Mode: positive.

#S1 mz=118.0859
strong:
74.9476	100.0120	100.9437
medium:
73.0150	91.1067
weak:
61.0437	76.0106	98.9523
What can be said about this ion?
Ion formula probably C5H12NO2+. A better scan would help confirm this. Much of the strong signal is not assigned to this ion. It comes off at 6.3 min.

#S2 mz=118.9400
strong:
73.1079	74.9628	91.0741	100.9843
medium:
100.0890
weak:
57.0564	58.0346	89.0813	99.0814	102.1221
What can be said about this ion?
Likely inorganic or metal-containing ion. A better scan would help confirm this. It comes off at 6.3 min.

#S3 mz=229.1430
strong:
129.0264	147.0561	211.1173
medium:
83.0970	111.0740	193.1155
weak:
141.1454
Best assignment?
Composition C12H21O4+; not identified further. A better scan would help confirm this. Much of the strong signal is not assigned to this ion. It comes off at 6.3 min.

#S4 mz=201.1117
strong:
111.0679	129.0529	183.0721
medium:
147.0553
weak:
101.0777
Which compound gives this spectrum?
Ion formula probably C10H17O4+. A better scan would help confirm this. Much of the strong signal is not assigned to this ion. It comes off at 6.3 min.

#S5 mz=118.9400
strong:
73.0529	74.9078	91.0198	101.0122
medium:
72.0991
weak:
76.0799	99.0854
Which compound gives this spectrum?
Likely inorganic or metal-containing ion. A better scan would help confirm this. It comes off at 6.3 min.

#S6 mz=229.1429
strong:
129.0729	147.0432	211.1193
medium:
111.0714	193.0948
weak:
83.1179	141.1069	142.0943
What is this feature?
Composition C12H21O4+; not identified further. A better scan would help confirm this. Much of the strong signal is not assigned to this ion. It comes off at 6.3 min.

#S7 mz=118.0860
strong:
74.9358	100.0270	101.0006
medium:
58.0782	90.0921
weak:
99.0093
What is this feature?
Ion formula probably C5H12NO2+. A better scan would help confirm this. Much of the strong signal is not assigned to this ion. It comes off at 6.4 min.

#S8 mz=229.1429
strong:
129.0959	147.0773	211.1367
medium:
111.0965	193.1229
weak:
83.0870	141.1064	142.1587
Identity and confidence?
Ion formula probably C12H21O4+. Much of the strong signal is not assigned to this ion. It comes off at 6.4 min.

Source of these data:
Organism: Homo sapiens
MS platform: LTQ Orbitrap Velos (Thermo Scientific)
This injection: material: maternal plasma
Dataset: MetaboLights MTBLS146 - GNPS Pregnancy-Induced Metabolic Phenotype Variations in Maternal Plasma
Keywords: Homo sapiens
Repository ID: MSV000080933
